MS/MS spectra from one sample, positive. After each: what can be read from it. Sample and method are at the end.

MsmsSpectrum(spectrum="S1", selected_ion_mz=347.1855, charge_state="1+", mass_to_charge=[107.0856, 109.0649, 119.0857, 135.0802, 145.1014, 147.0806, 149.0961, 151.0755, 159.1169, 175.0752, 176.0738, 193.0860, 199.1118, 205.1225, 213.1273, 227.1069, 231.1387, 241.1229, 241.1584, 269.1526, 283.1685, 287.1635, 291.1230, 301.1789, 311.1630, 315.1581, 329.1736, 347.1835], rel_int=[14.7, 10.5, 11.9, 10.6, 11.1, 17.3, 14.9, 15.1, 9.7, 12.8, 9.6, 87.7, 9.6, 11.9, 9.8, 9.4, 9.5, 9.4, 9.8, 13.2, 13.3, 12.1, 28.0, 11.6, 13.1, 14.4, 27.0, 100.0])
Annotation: Mass differences fit C4H8 to 291.1230, C2H4O2 to 287.1635, CH2O2 + H2O to 283.1685. By mass alone: 159.1169 C12H15+, 151.0755 C9H11O2+, 149.0961 C10H13O+, 145.1014 C11H13+, 135.0802 C9H11O+, 119.0857 C9H11+, 109.0649 C7H9O+, 107.0856 C8H11+. Eluted at 8.0 min.

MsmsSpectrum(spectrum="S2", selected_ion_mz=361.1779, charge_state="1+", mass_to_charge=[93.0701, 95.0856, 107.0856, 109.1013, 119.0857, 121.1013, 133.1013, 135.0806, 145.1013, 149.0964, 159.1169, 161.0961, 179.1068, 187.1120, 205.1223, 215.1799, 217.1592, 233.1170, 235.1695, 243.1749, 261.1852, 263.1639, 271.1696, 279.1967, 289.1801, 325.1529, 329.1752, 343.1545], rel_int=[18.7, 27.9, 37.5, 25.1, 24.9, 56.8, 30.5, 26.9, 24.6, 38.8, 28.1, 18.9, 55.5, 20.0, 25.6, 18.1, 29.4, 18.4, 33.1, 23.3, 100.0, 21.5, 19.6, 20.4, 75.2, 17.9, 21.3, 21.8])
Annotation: Tentative composition C18H30ClO5+. This ion alone may not settle the call. (p = 0.72). Eluted at 8.5 min.
Annotated peaks: 93.0701: C7H9+; 95.0856: C7H11+; 107.0856: C8H11+; 109.1013: C8H13+; 119.0857: C9H11+; 121.1013: C9H13+; 133.1013: C10H13+; 135.0806: C9H11O+; 145.1013: C11H13+; 149.0964: C10H13O+; 159.1169: C12H15+; 161.0961: C11H13O+; 179.1068: C11H15O2+; 187.1120: C13H15O+; 215.1799: C16H23+; 217.1592: C15H21O+; 235.1695: C15H23O2+; 243.1749: C17H23O+; 261.1852: C17H25O2+ (loss of CH5ClO3); 263.1639: C16H23O3+ (loss of C2H7ClO2); 271.1696: C18H23O2+ (loss of H7ClO3); 289.1801: C18H25O3+ (loss of H5ClO2)

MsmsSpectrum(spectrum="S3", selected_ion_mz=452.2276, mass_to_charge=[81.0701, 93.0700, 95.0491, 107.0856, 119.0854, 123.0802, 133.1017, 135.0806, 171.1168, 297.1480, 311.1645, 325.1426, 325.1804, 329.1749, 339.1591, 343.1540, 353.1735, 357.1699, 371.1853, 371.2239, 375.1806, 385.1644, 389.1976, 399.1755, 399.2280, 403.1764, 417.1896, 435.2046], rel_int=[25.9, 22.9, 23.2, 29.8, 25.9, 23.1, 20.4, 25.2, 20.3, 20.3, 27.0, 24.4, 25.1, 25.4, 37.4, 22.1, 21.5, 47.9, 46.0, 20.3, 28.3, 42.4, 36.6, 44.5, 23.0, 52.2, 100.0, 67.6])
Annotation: Likely formula C23H30O8 ([M+NH4]+, ion C23H34NO8+). (p = 0.94). Eluted at 7.4 min.
Annotated peaks: 81.0701: C6H9+; 93.0700: C7H9+; 95.0491: C6H7O+; 107.0856: C8H11+; 119.0854: C9H11+; 123.0802: C8H11O+; 133.1017: C10H13+; 135.0806: C9H11O+; 171.1168: C13H15+; 311.1645: C20H23O3+; 325.1804: C21H25O3+; 329.1749: C20H25O4+; 339.1591: C21H23O4+; 343.1540: C20H23O5+; 357.1699: C21H25O5+ (loss of C2H9NO3); 371.1853: C22H27O5+ (loss of CH7NO3); 375.1806: C21H27O6+ (loss of C2H7NO2); 385.1644: C22H25O6+ (loss of CH9NO2); 403.1764: C22H27O7+ (loss of CH7NO)

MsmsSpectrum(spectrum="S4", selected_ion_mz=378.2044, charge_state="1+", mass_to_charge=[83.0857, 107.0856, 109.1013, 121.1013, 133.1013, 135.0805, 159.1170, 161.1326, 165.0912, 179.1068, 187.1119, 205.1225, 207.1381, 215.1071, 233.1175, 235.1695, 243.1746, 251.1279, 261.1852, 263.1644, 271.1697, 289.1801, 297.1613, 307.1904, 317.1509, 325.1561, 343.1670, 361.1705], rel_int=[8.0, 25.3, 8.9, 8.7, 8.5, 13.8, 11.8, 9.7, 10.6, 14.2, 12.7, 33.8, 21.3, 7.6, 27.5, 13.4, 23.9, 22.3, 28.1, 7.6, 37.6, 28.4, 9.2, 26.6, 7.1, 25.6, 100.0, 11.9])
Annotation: Tentative composition C18H33ClNO5+. (p = 0.76). Eluted at 8.3 min.
Annotated peaks: 83.0857: C6H11+; 107.0856: C8H11+; 109.1013: C8H13+; 121.1013: C9H13+; 133.1013: C10H13+; 135.0805: C9H11O+; 159.1170: C12H15+; 161.1326: C12H17+; 165.0912: C10H13O2+; 179.1068: C11H15O2+; 187.1119: C13H15O+; 205.1225: C13H17O2+; 207.1381: C13H19O2+; 235.1695: C15H23O2+; 243.1746: C17H23O+; 261.1852: C17H25O2+; 263.1644: C16H23O3+; 297.1613: C17H26ClO2+ (loss of CH7NO3); 317.1509: C16H26ClO4+ (loss of C2H7NO); 325.1561: C18H26ClO3+ (loss of 2 H2O + NH3); 343.1670: C18H28ClO4+ (loss of H2O + NH3)

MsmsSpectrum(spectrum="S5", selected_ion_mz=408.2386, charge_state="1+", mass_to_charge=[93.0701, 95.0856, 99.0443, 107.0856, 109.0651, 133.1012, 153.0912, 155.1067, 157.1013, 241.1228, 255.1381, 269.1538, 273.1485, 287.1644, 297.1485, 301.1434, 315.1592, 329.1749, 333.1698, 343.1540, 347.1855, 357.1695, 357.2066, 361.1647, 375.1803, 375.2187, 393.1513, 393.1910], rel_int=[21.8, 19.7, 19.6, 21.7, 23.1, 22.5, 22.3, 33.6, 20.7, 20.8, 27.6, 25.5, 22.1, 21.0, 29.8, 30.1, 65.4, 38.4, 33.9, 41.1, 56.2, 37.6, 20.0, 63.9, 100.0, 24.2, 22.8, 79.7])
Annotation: Tentative composition C22H34NO6+. (p = 0.67). Eluted at 7.9 min.
Annotated peaks: 93.0701: C7H9+; 95.0856: C7H11+; 99.0443: C5H7O2+; 107.0856: C8H11+; 109.0651: C7H9O+; 133.1012: C10H13+; 153.0912: C9H13O2+; 155.1067: C9H15O2+; 157.1013: C12H13+; 273.1485: C17H21O3+; 287.1644: C18H23O3+; 297.1485: C19H21O3+; 315.1592: C19H23O4+ (loss of C3H11NO2); 329.1749: C20H25O4+ (loss of C2H9NO2); 333.1698: C19H25O5+ (loss of C3H9NO); 347.1855: C20H27O5+ (loss of C2H7NO)

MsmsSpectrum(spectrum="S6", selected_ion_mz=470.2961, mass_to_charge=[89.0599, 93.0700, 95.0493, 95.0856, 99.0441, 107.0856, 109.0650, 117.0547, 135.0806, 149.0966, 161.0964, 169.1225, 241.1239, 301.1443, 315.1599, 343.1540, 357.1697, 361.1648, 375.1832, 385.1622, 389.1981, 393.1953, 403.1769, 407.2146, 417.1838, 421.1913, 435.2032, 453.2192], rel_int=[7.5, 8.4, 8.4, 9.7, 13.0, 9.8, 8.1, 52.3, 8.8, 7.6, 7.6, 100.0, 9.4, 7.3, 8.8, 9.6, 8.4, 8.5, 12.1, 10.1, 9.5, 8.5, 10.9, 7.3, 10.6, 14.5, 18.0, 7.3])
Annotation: Likely formula C21H40O10 ([M+NH4]+, ion C21H44NO10+). Likely class: Carboxylic acids and derivatives. This scan alone may not settle the call. (p = 0.92). Eluted at 7.6 min.
Annotated peaks: 89.0599: C4H9O2+; 93.0700: C7H9+; 95.0493: C6H7O+; 95.0856: C7H11+; 99.0441: C5H7O2+; 107.0856: C8H11+; 109.0650: C7H9O+; 117.0547: C5H9O3+; 135.0806: C9H11O+; 149.0966: C10H13O+; 161.0964: C11H13O+; 169.1225: C10H17O2+

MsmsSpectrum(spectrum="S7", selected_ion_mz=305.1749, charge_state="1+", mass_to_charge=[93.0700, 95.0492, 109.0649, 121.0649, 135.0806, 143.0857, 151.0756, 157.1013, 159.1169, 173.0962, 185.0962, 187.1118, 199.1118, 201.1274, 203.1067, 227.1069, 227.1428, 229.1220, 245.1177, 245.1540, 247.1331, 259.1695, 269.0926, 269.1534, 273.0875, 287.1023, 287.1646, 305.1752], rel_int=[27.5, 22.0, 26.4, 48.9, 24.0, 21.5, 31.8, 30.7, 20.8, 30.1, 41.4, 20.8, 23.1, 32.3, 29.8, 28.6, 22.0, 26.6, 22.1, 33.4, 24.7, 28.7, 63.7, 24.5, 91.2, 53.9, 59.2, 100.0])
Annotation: Ion formula C18H25O4+; adduct and structure open. (p = 1.00). Eluted at 7.4 min.
Annotated peaks: 93.0700: C7H9+; 95.0492: C6H7O+; 109.0649: C7H9O+; 121.0649: C8H9O+; 135.0806: C9H11O+; 143.0857: C11H11+; 151.0756: C9H11O2+; 157.1013: C12H13+; 159.1169: C12H15+; 173.0962: C12H13O+; 185.0962: C13H13O+; 187.1118: C13H15O+; 199.1118: C14H15O+; 201.1274: C14H17O+; 203.1067: C13H15O2+; 227.1069: C15H15O2+ (loss of C3H10O2); 227.1428: C16H19O+ (loss of C2H6O3); 229.1220: C15H17O2+ (loss of C3H8O2); 245.1177: C15H17O3+ (loss of C3H8O); 245.1540: C16H21O2+ (loss of C2H4O2); 247.1331: C15H19O3+ (loss of C3H6O); 259.1695: C17H23O2+ (loss of CH2O2); 269.1534: C18H21O2+ (loss of 2 H2O); 287.1646: C18H23O3+ (loss of H2O); 305.1752: C18H25O4+ (precursor)

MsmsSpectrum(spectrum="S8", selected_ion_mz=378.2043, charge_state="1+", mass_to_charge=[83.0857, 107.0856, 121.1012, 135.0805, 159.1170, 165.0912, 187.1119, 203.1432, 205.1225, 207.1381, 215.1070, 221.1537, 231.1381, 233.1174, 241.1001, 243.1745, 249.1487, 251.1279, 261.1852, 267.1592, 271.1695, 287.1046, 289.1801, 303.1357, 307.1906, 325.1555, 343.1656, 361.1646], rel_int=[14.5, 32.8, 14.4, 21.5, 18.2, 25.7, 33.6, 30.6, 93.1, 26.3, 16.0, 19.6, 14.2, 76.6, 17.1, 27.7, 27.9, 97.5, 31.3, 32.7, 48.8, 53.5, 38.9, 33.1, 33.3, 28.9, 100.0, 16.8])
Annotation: Tentative composition C18H33ClNO5+. (p = 0.75). Eluted at 8.5 min.
Annotated peaks: 83.0857: C6H11+; 107.0856: C8H11+; 121.1012: C9H13+; 135.0805: C9H11O+; 159.1170: C12H15+; 165.0912: C10H13O2+; 187.1119: C13H15O+; 203.1432: C14H19O+; 205.1225: C13H17O2+; 207.1381: C13H19O2+; 231.1381: C15H19O2+; 243.1745: C17H23O+; 249.1487: C15H21O3+; 261.1852: C17H25O2+; 267.1592: C15H23O4+; 303.1357: C15H24ClO4+ (loss of C3H9NO)

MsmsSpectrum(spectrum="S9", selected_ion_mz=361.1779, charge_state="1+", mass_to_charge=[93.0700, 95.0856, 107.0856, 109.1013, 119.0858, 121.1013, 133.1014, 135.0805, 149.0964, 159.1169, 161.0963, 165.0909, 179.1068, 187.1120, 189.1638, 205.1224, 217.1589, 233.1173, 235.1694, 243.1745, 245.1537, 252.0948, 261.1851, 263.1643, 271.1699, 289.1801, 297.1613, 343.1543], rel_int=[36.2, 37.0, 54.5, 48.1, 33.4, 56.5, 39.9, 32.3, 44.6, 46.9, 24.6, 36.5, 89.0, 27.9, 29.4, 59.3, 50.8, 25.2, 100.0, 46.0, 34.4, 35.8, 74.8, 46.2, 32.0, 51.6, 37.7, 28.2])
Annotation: Tentative composition C18H30ClO5+. This ion alone may not settle the call. (p = 0.70). Eluted at 8.3 min.
Annotated peaks: 93.0700: C7H9+; 95.0856: C7H11+; 107.0856: C8H11+; 109.1013: C8H13+; 119.0858: C9H11+; 121.1013: C9H13+; 133.1014: C10H13+; 135.0805: C9H11O+; 149.0964: C10H13O+; 159.1169: C12H15+; 161.0963: C11H13O+; 165.0909: C10H13O2+; 179.1068: C11H15O2+; 187.1120: C13H15O+; 189.1638: C14H21+; 217.1589: C15H21O+; 235.1694: C15H23O2+; 243.1745: C17H23O+; 245.1537: C16H21O2+; 261.1851: C17H25O2+ (loss of CH5ClO3); 263.1643: C16H23O3+ (loss of C2H7ClO2); 271.1699: C18H23O2+ (loss of H7ClO3); 289.1801: C18H25O3+ (loss of H5ClO2); 297.1613: C17H26ClO2+ (loss of CH2O2 + H2O)

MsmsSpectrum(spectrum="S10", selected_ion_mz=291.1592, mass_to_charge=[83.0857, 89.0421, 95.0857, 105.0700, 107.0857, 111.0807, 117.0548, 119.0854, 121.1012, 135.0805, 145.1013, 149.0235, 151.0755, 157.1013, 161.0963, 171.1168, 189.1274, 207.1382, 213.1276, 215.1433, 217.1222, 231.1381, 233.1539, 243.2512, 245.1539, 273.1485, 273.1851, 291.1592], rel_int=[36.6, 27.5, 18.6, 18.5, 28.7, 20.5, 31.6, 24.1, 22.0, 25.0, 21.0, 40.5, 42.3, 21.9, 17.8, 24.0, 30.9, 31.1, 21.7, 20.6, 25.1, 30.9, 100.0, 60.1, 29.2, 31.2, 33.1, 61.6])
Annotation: Ion formula C17H23O4+; adduct and structure open. This scan alone may not settle the call. (p = 0.95). Eluted at 8.3 min.
Annotated peaks: 83.0857: C6H11+; 95.0857: C7H11+; 105.0700: C8H9+; 107.0857: C8H11+; 111.0807: C7H11O+; 117.0548: C5H9O3+; 119.0854: C9H11+; 121.1012: C9H13+; 135.0805: C9H11O+; 145.1013: C11H13+; 149.0235: C8H5O3+; 151.0755: C9H11O2+; 157.1013: C12H13+; 161.0963: C11H13O+; 171.1168: C13H15+; 189.1274: C13H17O+; 207.1382: C13H19O2+ (loss of C4H4O2); 213.1276: C15H17O+ (loss of C2H6O3); 215.1433: C15H19O+ (loss of C2H4O3); 217.1222: C14H17O2+ (loss of C3H6O2); 231.1381: C15H19O2+ (loss of C2H4O2); 233.1539: C15H21O2+ (loss of C2H2O2); 245.1539: C16H21O2+ (loss of CH2O2); 273.1485: C17H21O3+ (loss of H2O); 291.1592: C17H23O4+ (precursor)

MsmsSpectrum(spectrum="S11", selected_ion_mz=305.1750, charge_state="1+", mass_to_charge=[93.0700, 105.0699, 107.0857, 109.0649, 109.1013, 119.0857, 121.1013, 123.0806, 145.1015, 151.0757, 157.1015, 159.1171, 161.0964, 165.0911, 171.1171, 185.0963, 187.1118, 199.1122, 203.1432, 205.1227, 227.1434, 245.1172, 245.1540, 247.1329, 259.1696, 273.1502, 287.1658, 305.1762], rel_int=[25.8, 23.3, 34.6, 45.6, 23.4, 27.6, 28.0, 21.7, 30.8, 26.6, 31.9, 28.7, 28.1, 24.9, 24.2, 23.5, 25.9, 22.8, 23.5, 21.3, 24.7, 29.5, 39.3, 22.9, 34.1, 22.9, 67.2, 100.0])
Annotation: Ion formula C18H25O4+; adduct and structure open. (p = 1.00). Eluted at 8.5 min.
Annotated peaks: 93.0700: C7H9+; 105.0699: C8H9+; 107.0857: C8H11+; 109.0649: C7H9O+; 109.1013: C8H13+; 119.0857: C9H11+; 121.1013: C9H13+; 123.0806: C8H11O+; 145.1015: C11H13+; 151.0757: C9H11O2+; 157.1015: C12H13+; 159.1171: C12H15+; 161.0964: C11H13O+; 165.0911: C10H13O2+; 171.1171: C13H15+; 185.0963: C13H13O+; 187.1118: C13H15O+; 199.1122: C14H15O+; 203.1432: C14H19O+; 205.1227: C13H17O2+; 227.1434: C16H19O+ (loss of C2H6O3); 245.1172: C15H17O3+ (loss of C3H8O); 245.1540: C16H21O2+ (loss of C2H4O2); 247.1329: C15H19O3+ (loss of C3H6O); 259.1696: C17H23O2+ (loss of CH2O2); 305.1762: C18H25O4+ (precursor)

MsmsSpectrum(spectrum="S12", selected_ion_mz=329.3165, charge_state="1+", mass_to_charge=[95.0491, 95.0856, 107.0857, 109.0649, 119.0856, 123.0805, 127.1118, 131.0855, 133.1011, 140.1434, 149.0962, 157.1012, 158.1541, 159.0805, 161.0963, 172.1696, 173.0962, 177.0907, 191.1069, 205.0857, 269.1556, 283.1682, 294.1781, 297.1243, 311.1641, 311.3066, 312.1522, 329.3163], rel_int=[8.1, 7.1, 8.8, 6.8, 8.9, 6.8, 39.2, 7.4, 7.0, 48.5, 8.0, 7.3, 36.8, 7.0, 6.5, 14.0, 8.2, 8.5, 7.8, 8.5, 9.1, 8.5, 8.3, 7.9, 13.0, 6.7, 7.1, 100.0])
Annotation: Tentative composition C19H41N2O2+. (p = 0.52). Eluted at 7.7 min.
Annotated peaks: 95.0491: C6H7O+; 95.0856: C7H11+; 107.0857: C8H11+; 109.0649: C7H9O+; 119.0856: C9H11+; 123.0805: C8H11O+; 127.1118: C8H15O+; 131.0855: C10H11+; 133.1011: C10H13+; 140.1434: C9H18N+; 149.0962: C10H13O+; 158.1541: C9H20NO+; 172.1696: C10H22NO+; 311.3066: C19H39N2O+ (loss of H2O); 329.3163: C19H41N2O2+ (precursor)

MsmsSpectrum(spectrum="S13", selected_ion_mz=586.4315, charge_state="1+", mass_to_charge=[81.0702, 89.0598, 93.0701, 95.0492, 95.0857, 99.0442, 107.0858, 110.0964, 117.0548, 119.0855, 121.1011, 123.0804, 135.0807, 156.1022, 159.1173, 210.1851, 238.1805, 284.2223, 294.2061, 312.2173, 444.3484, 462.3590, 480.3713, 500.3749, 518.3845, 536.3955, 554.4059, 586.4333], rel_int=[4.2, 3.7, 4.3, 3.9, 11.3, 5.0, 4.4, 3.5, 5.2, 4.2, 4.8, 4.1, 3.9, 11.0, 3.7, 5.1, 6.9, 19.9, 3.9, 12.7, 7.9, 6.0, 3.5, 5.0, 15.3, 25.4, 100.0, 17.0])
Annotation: Likely formula C32H59NO8 ([M+H]+, ion C32H60NO8+). (p = 0.85). Eluted at 7.4 min.
Annotated peaks: 81.0702: C6H9+; 93.0701: C7H9+; 95.0857: C7H11+; 99.0442: C5H7O2+; 107.0858: C8H11+; 117.0548: C5H9O3+; 119.0855: C9H11+; 121.1011: C9H13+; 123.0804: C8H11O+; 156.1022: C8H14NO2+; 210.1851: C13H24NO+; 238.1805: C14H24NO2+; 284.2223: C16H30NO3+; 312.2173: C17H30NO4+; 500.3749: C31H50NO4+ (loss of CH10O4); 518.3845: C31H52NO5+ (loss of CH8O3); 536.3955: C31H54NO6+ (loss of CH6O2); 554.4059: C31H56NO7+ (loss of CH4O); 586.4333: C32H60NO8+ (precursor)

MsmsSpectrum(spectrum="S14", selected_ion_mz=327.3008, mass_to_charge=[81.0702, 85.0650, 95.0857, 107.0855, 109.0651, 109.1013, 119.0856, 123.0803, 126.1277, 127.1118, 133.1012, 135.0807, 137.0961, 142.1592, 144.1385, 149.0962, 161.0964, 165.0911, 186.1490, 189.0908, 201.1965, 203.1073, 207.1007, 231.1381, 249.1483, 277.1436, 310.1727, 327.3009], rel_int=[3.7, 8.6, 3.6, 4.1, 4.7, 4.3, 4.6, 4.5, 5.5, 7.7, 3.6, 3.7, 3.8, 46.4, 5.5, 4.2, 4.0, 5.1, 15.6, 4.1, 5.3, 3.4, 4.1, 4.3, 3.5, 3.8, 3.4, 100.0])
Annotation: Tentative composition C19H39N2O2+. (p = 0.80). Eluted at 7.5 min.
Annotated peaks: 81.0702: C6H9+; 85.0650: C5H9O+; 95.0857: C7H11+; 107.0855: C8H11+; 109.0651: C7H9O+; 109.1013: C8H13+; 119.0856: C9H11+; 123.0803: C8H11O+; 126.1277: C8H16N+; 127.1118: C8H15O+; 133.1012: C10H13+; 135.0807: C9H11O+; 137.0961: C9H13O+; 142.1592: C9H20N+; 144.1385: C8H18NO+; 149.0962: C10H13O+; 161.0964: C11H13O+; 165.0911: C10H13O2+; 186.1490: C10H20NO2+; 201.1965: C11H25N2O+; 327.3009: C19H39N2O2+ (precursor)

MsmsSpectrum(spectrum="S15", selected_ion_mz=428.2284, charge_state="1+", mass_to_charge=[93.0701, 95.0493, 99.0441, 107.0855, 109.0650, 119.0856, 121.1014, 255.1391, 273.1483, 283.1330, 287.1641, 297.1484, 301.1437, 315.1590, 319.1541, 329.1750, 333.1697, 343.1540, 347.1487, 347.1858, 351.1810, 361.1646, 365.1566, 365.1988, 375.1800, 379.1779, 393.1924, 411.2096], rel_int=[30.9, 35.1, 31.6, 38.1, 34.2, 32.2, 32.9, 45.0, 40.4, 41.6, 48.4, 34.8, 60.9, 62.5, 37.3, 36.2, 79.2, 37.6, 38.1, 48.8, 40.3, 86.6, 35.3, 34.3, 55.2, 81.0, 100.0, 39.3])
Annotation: Likely formula C21H30O8 ([M+NH4]+, ion C21H34NO8+). (p = 0.95). Eluted at 7.6 min.
Annotated peaks: 93.0701: C7H9+; 95.0493: C6H7O+; 99.0441: C5H7O2+; 107.0855: C8H11+; 109.0650: C7H9O+; 119.0856: C9H11+; 121.1014: C9H13+; 283.1330: C18H19O3+; 287.1641: C18H23O3+; 297.1484: C19H21O3+; 301.1437: C18H21O4+; 315.1590: C19H23O4+; 319.1541: C18H23O5+; 329.1750: C20H25O4+ (loss of CH9NO4); 333.1697: C19H25O5+ (loss of C2H9NO3); 343.1540: C20H23O5+ (loss of CH11NO3); 347.1487: C19H23O6+ (loss of C2H11NO2); 347.1858: C20H27O5+ (loss of CH7NO3); 351.1810: C19H27O6+ (loss of C2H7NO2); 361.1646: C20H25O6+ (loss of CH9NO2); 375.1800: C21H27O6+ (loss of 2 H2O + NH3)

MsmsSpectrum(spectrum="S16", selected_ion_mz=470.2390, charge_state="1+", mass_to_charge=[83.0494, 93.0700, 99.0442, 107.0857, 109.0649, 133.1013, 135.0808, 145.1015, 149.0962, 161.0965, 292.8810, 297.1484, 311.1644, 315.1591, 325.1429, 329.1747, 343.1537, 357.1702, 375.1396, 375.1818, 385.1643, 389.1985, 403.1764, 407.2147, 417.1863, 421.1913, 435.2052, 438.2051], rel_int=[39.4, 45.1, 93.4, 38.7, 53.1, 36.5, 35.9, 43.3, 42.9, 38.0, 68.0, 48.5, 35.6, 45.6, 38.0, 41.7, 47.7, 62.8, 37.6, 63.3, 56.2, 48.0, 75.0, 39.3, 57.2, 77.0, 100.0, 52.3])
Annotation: Ion formula C23H36NO9+; adduct and structure open. (p = 1.00). Eluted at 7.4 min.
Annotated peaks: 83.0494: C5H7O+; 93.0700: C7H9+; 99.0442: C5H7O2+; 107.0857: C8H11+; 109.0649: C7H9O+; 133.1013: C10H13+; 135.0808: C9H11O+; 145.1015: C11H13+; 149.0962: C10H13O+; 161.0965: C11H13O+; 311.1644: C20H23O3+; 325.1429: C20H21O4+; 329.1747: C20H25O4+; 343.1537: C20H23O5+; 357.1702: C21H25O5+; 385.1643: C22H25O6+ (loss of CH11NO3); 403.1764: C22H27O7+ (loss of CH9NO2)

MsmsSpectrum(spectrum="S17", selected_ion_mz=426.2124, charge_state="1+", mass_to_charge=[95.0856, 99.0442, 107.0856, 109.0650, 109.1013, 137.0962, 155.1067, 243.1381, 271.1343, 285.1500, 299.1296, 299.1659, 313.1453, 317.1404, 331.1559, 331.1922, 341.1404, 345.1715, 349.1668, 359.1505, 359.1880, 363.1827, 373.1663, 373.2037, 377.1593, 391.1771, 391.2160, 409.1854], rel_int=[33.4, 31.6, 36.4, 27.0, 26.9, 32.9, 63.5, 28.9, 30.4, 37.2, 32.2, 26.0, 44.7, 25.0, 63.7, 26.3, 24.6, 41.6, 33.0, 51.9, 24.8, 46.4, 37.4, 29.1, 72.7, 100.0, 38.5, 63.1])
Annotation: Likely formula C21H28O8 ([M+NH4]+, ion C21H32NO8+). Eluted at 7.4 min.

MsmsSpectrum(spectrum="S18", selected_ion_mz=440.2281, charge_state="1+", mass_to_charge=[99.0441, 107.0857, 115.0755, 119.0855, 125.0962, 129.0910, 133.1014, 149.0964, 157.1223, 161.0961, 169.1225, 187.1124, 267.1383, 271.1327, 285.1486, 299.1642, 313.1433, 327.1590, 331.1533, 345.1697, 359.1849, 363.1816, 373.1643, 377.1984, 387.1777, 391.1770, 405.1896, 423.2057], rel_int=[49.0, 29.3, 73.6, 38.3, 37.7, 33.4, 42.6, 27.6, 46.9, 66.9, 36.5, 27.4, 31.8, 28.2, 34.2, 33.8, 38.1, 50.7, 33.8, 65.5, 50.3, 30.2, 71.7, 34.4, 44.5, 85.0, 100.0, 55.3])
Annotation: Likely formula C22H30O8 ([M+NH4]+, ion C22H34NO8+). (p = 0.95). Eluted at 7.8 min.
Annotated peaks: 99.0441: C5H7O2+; 107.0857: C8H11+; 115.0755: C6H11O2+; 119.0855: C9H11+; 125.0962: C8H13O+; 129.0910: C7H13O2+; 133.1014: C10H13+; 149.0964: C10H13O+; 157.1223: C9H17O2+; 161.0961: C11H13O+; 169.1225: C10H17O2+; 187.1124: C13H15O+; 299.1642: C19H23O3+; 313.1433: C19H21O4+; 327.1590: C20H23O4+; 345.1697: C20H25O5+ (loss of C2H9NO3); 359.1849: C21H27O5+ (loss of CH7NO3); 363.1816: C20H27O6+ (loss of C2H7NO2); 373.1643: C21H25O6+ (loss of CH9NO2)

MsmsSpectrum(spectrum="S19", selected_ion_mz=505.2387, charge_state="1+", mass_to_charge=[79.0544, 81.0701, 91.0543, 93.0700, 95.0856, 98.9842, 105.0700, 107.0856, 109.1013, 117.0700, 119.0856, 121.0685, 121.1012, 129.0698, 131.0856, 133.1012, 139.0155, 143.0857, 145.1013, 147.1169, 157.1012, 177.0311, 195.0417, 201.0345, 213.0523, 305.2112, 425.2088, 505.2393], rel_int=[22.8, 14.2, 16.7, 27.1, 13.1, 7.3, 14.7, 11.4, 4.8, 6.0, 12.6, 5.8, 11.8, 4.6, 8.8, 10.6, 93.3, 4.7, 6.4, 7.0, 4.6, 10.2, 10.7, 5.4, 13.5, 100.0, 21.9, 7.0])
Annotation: By mass alone: 147.1169 C11H15+, 145.1013 C11H13+, 133.1012 C10H13+, 131.0856 C10H11+, 121.1012 C9H13+, 119.0856 C9H11+, 117.0700 C9H9+, 107.0856 C8H11+, 105.0700 C8H9+, 95.0856 C7H11+, 93.0700 C7H9+, 91.0543 C7H7+, 81.0701 C6H9+, 79.0544 C6H7+. Possible markers: 91.0543 (benzyl or tropylium). Eluted at 8.6 min.

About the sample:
Source given for the study: Ocean Environmental Samples
Instrument: Q Exactive
Method: Q Exactive
Title: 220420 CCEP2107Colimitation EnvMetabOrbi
Keywords: Ocean
Repository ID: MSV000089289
